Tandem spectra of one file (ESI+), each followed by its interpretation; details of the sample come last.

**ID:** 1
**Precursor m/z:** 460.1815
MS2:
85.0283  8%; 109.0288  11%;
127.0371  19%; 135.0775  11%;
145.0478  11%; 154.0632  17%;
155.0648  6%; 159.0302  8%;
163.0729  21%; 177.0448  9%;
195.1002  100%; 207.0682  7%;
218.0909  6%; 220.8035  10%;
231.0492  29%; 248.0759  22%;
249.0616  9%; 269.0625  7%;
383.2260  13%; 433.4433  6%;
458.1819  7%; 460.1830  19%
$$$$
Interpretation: Best ion formula, uncertain: C20H30NO11+. (p = 0.63). RT = 198 s.
Peaks:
  85.0283: C4H5O2+
  109.0288: C6H5O2+
  195.1002: C11H15O3+
  231.0492: C9H11O7+
  248.0759: C9H14NO7+
  460.1830: precursor

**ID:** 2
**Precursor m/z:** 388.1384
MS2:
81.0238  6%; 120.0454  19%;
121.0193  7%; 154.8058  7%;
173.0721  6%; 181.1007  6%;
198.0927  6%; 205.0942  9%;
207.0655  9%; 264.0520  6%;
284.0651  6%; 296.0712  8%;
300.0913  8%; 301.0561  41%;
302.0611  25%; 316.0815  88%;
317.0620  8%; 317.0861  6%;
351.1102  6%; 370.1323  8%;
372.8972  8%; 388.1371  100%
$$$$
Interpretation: Ion C20H22NO7+, likely [M+H]+ of C20H21NO7; structure open. Class: Quinolines and derivatives. (p = 0.80). RT = 166 s.
Chance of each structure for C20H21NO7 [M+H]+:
  Dihydroxycitracridone I, COc1c(O)ccc2c(=O)c3c(O)cc4c(c3n(C)c12)C(O)C(O)C(C)(C)O4 0.10
  COc1c(O)c2c(c3c(=O)c4cc(O)cc(O)c4n(C)c13)OC(C)(C)C(O)C2 (in silico) 0.04
  other 0.86
Peaks:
  181.1007: C14H13+
  207.0655: C11H11O4+ loss of C9H11NO3
  301.0561: C15H11NO6+•
  316.0815: C16H14NO6+ loss of C4H8O

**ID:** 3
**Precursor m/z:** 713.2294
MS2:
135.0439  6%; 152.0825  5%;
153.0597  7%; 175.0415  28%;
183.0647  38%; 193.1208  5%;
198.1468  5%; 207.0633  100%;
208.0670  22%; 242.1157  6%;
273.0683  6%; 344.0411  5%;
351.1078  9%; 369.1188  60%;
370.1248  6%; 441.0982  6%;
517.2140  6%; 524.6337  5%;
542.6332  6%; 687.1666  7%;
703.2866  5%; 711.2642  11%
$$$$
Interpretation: Ion C32H41O18+, likely [M+H]+ of C32H40O18; structure open. RT = 201 s

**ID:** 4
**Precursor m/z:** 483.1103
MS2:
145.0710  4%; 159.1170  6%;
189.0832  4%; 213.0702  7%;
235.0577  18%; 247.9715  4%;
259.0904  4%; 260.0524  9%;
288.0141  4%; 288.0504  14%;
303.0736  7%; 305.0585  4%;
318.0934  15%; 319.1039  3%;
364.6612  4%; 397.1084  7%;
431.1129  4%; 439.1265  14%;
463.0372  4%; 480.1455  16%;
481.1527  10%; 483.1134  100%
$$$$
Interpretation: Precursor loses C3H2O3 to 397.1084. Fragments with one fitting formula: 159.1170 C12H15+. Formula: undetermined. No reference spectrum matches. RT = 177 s

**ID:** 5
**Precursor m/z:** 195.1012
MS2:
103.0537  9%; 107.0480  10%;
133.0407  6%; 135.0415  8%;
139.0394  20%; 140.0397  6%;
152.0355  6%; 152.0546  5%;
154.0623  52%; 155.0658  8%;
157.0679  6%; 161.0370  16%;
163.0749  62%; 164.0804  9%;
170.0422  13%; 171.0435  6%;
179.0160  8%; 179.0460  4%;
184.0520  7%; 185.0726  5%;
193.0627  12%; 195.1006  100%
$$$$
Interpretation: Ion formula C11H15O3+; adduct and structure open. (p = 1.00). RT = 198 s.
Peaks:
  103.0537: C8H7+ loss of C3H8O3
  107.0480: C7H7O+ loss of C4H8O2
  139.0394: C7H7O3+ loss of C4H8
  154.0623: C8H10O3+•
  163.0749: C10H11O2+ loss of CH4O
  195.1006: precursor

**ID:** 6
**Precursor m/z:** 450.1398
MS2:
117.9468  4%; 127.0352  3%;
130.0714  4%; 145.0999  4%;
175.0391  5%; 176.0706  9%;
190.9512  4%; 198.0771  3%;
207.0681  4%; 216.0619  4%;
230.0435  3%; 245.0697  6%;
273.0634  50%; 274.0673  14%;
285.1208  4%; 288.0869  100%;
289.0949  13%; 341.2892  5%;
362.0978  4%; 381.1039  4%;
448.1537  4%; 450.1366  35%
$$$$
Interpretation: Ion C21H24NO10+, likely [M+H]+ of C21H23NO10; structure open. (p = 0.87). RT = 193 s.
Peaks:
  175.0391: C10H7O3+
  176.0706: C10H10NO2+
  273.0634: C14H11NO5+•
  288.0869: C15H14NO5+ loss of C6H10O5
  289.0949: C15H15NO5+•
  450.1366: precursor

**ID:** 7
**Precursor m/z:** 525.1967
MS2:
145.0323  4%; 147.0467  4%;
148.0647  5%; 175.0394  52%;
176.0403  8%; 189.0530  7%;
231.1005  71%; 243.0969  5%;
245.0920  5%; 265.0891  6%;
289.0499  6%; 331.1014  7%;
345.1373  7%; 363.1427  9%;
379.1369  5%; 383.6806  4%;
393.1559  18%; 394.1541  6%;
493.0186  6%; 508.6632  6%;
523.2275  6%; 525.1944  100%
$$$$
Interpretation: [M+H]+ of C25H32O12; a weak lead is CC(C)=CCc1cc2ccc(=O)oc2cc1OC1OC(CO)C(O)C(O)C1OC1OCC(O)(CO)C1O or something close to it. (p = 0.68). RT = 173 s.
Chance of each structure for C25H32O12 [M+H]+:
  CC(C)=CCc1cc2ccc(=O)oc2cc1OC1OC(CO)C(O)C(O)C1OC1OCC(O)(CO)C1O 0.68
  other 0.32
Peaks:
  175.0394: C10H7O3+
  231.1005: C14H15O3+
  331.1014: C14H19O9+ loss of C11H14O3
  345.1373: C12H25O11+ loss of C13H8O
  363.1427: C19H23O7+ loss of C6H10O5
  379.1369: C19H23O8+ loss of C6H10O4
  525.1944: precursor

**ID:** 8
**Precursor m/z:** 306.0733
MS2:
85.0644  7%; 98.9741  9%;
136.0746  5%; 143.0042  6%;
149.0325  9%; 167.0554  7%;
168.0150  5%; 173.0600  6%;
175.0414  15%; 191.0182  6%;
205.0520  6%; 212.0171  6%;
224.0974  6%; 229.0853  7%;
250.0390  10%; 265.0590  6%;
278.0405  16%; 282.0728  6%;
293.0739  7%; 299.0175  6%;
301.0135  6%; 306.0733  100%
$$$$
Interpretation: Ion formula C16H13NNaO4+; adduct and structure open. Another ion of the same compound would help confirm this. RT = 180 s

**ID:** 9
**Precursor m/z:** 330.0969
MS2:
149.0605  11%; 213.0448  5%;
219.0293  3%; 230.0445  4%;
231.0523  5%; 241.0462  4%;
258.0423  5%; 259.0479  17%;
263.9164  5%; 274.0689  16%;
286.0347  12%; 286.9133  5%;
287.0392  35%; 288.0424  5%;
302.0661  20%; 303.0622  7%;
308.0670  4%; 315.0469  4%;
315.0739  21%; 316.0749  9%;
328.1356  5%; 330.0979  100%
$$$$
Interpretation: Best ion formula, uncertain: C17H16NO6+. This spectrum alone may not be enough to confirm it. RT = 178 s

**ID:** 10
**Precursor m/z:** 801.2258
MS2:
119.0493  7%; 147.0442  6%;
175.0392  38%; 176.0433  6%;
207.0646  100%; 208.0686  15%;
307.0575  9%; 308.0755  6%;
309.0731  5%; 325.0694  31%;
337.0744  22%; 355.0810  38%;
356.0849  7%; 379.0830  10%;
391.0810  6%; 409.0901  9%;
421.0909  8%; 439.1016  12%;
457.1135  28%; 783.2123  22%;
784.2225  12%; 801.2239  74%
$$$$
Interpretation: [M+H]+ of C38H40O19; a weak lead is COc1cc(C=CC(=O)OC2C(c3c(O)c(C4OC(CO)C(O)C(O)C4O)c4oc(-c5ccc(O)cc5)cc(=O)c4c3O)OC(CO)C(O)C2O)cc(OC)c1O or something close to it. Class: Flavonoids. (p = 0.51). RT = 192 s.
Chance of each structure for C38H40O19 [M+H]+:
  COc1cc(C=CC(=O)OC2C(c3c(O)c(C4OC(CO)C(O)C(O)C4O)c(O)c4c(=O)cc(-c5ccc(O)cc5)oc34)OC(CO)C(O)C2O)cc(OC)c1O 0.14
  COc1cc(C=CC(=O)OC2C(c3c(O)c(C4OC(CO)C(O)C(O)C4O)c4oc(-c5ccc(O)cc5)cc(=O)c4c3O)OC(CO)C(O)C2O)cc(OC)c1O 0.09
  other 0.77
Peaks:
  119.0493: C8H7O+
  147.0442: C9H7O2+
  175.0392: C10H7O3+
  207.0646: C11H11O4+
  325.0694: C18H13O6+
  337.0744: C12H17O11+
  355.0810: C19H15O7+
  391.0810: C22H15O7+
  409.0901: C22H17O8+
  421.0909: C23H17O8+
  439.1016: C23H19O9+
  457.1135: C23H21O10+
  783.2123: C38H39O18+ loss of H2O
  801.2239: precursor

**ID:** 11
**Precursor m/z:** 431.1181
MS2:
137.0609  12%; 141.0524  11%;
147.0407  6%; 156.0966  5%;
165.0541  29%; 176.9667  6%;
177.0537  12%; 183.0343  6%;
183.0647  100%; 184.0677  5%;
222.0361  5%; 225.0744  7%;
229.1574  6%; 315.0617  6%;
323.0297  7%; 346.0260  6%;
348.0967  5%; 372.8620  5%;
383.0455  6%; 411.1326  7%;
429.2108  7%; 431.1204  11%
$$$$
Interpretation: Best ion formula, uncertain: C18H23O12+. (p = 0.63). RT = 176 s.
Peaks:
  165.0541: C9H9O3+
  176.9667: C4HO8+
  177.0537: C10H9O3+
  183.0647: C9H11O4+
  225.0744: C11H13O5+
  431.1204: precursor

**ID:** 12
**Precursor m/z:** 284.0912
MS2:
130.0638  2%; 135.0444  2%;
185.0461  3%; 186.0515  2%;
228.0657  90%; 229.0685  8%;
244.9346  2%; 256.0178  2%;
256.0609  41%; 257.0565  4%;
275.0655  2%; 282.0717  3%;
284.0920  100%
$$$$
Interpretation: Best ion formula, uncertain: C16H14NO4+. This scan alone may not settle the call. (p = 0.79). RT = 177 s.
Peaks:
  228.0657: C13H10NO3+ loss of C3H4O
  284.0920: precursor

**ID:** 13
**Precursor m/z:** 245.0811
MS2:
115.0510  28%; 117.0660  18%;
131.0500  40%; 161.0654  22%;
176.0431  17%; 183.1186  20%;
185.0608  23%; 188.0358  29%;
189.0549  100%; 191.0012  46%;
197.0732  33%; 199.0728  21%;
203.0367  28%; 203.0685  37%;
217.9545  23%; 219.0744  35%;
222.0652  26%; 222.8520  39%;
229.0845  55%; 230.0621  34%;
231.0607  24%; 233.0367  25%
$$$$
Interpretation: Best ion formula, uncertain: C14H13O4+. RT = 204 s

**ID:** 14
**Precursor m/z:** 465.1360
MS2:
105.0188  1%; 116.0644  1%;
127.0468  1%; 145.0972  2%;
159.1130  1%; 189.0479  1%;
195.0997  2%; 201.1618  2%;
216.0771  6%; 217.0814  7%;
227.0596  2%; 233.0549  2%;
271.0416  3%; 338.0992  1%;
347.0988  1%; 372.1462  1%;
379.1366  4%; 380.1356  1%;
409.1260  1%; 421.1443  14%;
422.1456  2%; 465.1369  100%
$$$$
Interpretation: Ion formula C20H26NaO11+; adduct and structure open. This scan alone may not settle the call. (p = 0.90). RT = 198 s.
Peaks:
  105.0188: C3H5O4+
  216.0771: C13H12O3+•
  271.0416: C9H12NaO8+ loss of C11H14O3
  421.1443: C19H26NaO9+ loss of CO2
  465.1369: precursor

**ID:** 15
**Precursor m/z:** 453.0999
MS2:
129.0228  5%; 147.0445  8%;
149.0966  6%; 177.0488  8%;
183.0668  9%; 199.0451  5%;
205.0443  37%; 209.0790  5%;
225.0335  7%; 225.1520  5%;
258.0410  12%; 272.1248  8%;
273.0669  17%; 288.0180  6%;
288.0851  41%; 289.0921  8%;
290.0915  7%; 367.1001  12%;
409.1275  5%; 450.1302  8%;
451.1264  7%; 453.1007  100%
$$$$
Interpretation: Ion formula C18H22NaO12+; adduct and structure open. This scan alone may not settle the call. RT = 175 s

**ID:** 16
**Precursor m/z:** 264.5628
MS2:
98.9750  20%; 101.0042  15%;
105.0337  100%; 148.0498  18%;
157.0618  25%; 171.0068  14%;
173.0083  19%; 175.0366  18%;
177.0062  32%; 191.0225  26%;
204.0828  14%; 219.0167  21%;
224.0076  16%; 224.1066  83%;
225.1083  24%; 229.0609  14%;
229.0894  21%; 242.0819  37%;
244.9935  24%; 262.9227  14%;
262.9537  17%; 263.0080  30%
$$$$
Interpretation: Formula: undetermined. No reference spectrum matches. RT = 180 s

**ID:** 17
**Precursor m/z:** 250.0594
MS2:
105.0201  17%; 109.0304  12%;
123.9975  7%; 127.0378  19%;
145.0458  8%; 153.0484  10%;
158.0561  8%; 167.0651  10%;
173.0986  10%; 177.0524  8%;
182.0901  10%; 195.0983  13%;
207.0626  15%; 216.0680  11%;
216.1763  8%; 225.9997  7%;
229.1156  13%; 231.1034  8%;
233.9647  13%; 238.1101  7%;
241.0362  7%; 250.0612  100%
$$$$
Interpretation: Formula: undetermined. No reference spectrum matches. RT = 198 s

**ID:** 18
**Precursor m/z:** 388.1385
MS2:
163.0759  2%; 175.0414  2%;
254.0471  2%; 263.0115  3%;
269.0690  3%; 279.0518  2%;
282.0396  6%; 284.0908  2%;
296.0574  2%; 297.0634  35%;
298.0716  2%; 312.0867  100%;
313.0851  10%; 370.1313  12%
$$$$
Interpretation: Ion C20H22NO7+, likely [M+H]+ of C20H21NO7; structure open. (p = 0.89). RT = 200 s.
Peaks:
  297.0634: C16H11NO5+•
  312.0867: C17H14NO5+ loss of C3H8O2

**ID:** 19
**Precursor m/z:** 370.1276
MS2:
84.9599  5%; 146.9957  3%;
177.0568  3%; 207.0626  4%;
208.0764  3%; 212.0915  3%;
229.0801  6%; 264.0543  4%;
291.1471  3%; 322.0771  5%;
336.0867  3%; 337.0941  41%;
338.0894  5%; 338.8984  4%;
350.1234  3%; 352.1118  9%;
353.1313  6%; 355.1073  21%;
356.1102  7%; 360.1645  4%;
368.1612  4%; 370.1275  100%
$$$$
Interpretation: Best ion formula, uncertain: C20H20NO6+. RT = 204 s

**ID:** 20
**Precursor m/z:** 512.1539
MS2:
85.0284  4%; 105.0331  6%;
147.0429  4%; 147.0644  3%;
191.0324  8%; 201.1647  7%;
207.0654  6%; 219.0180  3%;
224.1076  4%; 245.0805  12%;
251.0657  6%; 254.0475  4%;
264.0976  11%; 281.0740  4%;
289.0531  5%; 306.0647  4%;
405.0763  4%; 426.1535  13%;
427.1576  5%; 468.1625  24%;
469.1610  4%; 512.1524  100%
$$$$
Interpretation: Best ion formula, uncertain: C24H27NNaO10+. This scan alone may not settle the call. (p = 0.71). RT = 180 s.
Peaks:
  85.0284: C4H5O2+
  105.0331: C7H5O+
  147.0429: C9H7O2+
  147.0644: C6H11O4+
  191.0324: C10H7O4+
  207.0654: C11H11O4+
  245.0805: C14H13O4+
  254.0475: C5H13NNaO9+
  264.0976: C15H15NNaO2+
  289.0531: C9H14NaO9+
  405.0763: C17H18NaO10+ loss of C7H9N
  426.1535: C23H24NO7+ loss of CH3NaO3
  468.1625: C23H27NNaO8+ loss of CO2
  512.1524: precursor

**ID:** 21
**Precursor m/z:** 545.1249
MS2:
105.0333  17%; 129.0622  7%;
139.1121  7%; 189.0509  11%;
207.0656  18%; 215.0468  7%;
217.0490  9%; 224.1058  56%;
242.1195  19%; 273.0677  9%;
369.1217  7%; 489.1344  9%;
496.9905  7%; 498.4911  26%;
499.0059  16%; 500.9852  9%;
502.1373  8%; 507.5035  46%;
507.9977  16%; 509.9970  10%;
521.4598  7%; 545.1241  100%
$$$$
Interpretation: Best ion formula, uncertain: C24H26NaO13+. Another ion of the same compound would help confirm this. RT = 184 s

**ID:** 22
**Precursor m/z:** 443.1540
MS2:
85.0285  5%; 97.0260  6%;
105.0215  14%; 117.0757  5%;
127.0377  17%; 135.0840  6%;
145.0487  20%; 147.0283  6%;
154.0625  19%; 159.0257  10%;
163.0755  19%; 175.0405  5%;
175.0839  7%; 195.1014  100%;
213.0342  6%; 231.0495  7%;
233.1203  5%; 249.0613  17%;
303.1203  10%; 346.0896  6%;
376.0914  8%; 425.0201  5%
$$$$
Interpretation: Ion C20H27O11+, likely [M+H]+ of C20H26O11; structure open. (p = 0.80). RT = 198 s.
Peaks:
  85.0285: C4H5O2+
  127.0377: C6H7O3+
  145.0487: C6H9O4+
  147.0283: C5H7O5+
  154.0625: C8H10O3+•
  163.0755: C10H11O2+
  195.1014: C11H15O3+
  231.0495: C9H11O7+

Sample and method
Source: Citrus sinensis
Instrument: maXis 4G
Preparation in this study: Plant tissue extracted with ethanol; LC-MS on a Bruker maXis 4G QTOF, samples run in plates.
Health: Survivor
Genotype: rootstock: Sour Orange
Hlb disease rating: 1.5
Material: Roots
Strain: Parson Brown
Project: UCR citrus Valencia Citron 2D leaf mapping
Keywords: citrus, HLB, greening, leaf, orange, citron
